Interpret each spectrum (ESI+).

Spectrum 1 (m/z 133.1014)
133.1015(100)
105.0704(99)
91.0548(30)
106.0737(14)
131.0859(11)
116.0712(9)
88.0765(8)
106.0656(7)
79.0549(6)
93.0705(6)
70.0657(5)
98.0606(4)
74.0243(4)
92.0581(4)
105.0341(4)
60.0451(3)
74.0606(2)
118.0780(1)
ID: Ion formula C10H13+; adduct and structure open. A better scan would help confirm this. Eluted at 11.1 min.
Peak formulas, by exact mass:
  79.0549: C6H7+
  91.0548: C7H7+
  93.0705: C7H9+
  105.0704: C8H9+
  133.1015: C10H13+ precursor

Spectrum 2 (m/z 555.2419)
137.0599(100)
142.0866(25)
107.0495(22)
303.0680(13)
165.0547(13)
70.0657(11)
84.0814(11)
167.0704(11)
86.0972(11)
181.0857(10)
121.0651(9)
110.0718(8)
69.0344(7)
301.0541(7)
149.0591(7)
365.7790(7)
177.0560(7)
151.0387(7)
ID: Fragments with one fitting formula: 142.0866 C7H12NO2+, 121.0651 C8H9O+, 110.0718 C5H8N3+, 107.0495 C7H7O+, 86.0972 C5H12N+, 84.0814 C5H10N+, 70.0657 C4H8N+. Formula: undetermined. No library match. Eluted at 11.0 min.

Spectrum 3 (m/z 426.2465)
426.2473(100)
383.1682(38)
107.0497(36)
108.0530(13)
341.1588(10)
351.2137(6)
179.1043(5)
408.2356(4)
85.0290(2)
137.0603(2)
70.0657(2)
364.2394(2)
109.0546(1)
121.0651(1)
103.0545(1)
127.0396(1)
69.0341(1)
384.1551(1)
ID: Fragments with one fitting formula: 107.0497 C7H7O+, 85.0290 C4H5O2+. Formula: undetermined. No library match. Eluted at 11.0 min.

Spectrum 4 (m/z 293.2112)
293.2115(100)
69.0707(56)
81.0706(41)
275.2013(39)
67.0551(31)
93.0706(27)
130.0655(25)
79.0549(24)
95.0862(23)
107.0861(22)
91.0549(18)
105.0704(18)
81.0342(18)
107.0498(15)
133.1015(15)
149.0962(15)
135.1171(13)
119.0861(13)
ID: Likely formula C18H28O3 ([M+H]+, ion C18H29O3+). Eluted at 11.0 min.
Peak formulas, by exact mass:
  67.0551: C5H7+
  69.0707: C5H9+
  79.0549: C6H7+
  81.0342: C5H5O+
  81.0706: C6H9+
  91.0549: C7H7+
  93.0706: C7H9+
  95.0862: C7H11+
  105.0704: C8H9+
  107.0498: C7H7O+
  107.0861: C8H11+
  119.0861: C9H11+
  133.1015: C10H13+
  135.1171: C10H15+
  149.0962: C10H13O+
  275.2013: C18H27O2+
  293.2115: C18H29O3+ precursor

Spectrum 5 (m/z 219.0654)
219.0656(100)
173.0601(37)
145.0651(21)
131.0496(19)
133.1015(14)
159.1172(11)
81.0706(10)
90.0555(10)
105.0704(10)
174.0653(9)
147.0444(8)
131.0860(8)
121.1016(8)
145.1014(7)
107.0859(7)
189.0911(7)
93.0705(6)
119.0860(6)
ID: Likely formula C12H10O4 ([M+H]+, ion C12H11O4+). Eluted at 11.0 min.

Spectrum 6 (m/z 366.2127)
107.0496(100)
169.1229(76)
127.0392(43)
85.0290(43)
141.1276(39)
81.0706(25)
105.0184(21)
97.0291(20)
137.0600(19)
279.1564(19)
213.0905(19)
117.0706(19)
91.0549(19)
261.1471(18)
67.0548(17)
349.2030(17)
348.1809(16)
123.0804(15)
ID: Likely formula C16H28O8 ([M+NH4]+, ion C16H32NO8+). Likely class: Fatty Acyls. A better scan would help confirm this. Eluted at 11.0 min.
Peak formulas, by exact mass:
  67.0548: C5H7+
  81.0706: C6H9+
  85.0290: C4H5O2+
  91.0549: C7H7+
  97.0291: C5H5O2+
  105.0184: C3H5O4+
  107.0496: C7H7O+
  117.0706: C9H9+
  123.0804: C8H11O+
  127.0392: C6H7O3+
  137.0600: C8H9O2+
  141.1276: C9H17O+
  169.1229: C10H17O2+
Ranked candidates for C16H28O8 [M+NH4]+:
  CCCCCC(=O)CCCC(=O)OC1OC(CO)C(O)C(O)C1O (in silico) (0.14)
  not listed (0.86)

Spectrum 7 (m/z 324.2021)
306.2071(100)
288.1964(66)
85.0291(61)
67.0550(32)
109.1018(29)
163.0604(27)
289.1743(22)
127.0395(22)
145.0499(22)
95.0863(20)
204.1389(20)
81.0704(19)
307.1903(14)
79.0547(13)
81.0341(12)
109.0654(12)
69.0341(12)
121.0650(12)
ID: Likely formula C14H26O7 ([M+NH4]+, ion C14H30NO7+). Eluted at 10.9 min.
Peak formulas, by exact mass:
  67.0550: C5H7+
  69.0341: C4H5O+
  79.0547: C6H7+
  81.0341: C5H5O+
  81.0704: C6H9+
  85.0291: C4H5O2+
  95.0863: C7H11+
  109.0654: C7H9O+
  109.1018: C8H13+
  121.0650: C8H9O+
  127.0395: C6H7O3+
  145.0499: C6H9O4+
  163.0604: C6H11O5+
  204.1389: C13H18NO+

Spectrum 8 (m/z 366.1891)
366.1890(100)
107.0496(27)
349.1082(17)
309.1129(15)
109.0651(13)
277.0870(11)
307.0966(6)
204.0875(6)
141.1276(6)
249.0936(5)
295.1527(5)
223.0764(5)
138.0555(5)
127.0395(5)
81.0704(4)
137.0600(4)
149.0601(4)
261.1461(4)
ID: Likely formula C17H29NO6 ([M+Na]+, ion C17H29NNaO6+). A better scan would help confirm this. Eluted at 11.1 min.
Peak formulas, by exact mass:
  81.0704: C6H9+
  107.0496: C7H7O+
  109.0651: C7H9O+
  127.0395: C6H7O3+
  137.0600: C8H9O2+
  138.0555: C7H8NO2+
  141.1276: C9H17O+
  149.0601: C9H9O2+
  204.0875: C8H14NO5+
  295.1527: C14H24NaO5+
  366.1890: C17H29NNaO6+ precursor

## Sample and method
Sample origin: Cyrtopodium glutiniferum
Mass spectrometer: Q Exactive Plus
Preparation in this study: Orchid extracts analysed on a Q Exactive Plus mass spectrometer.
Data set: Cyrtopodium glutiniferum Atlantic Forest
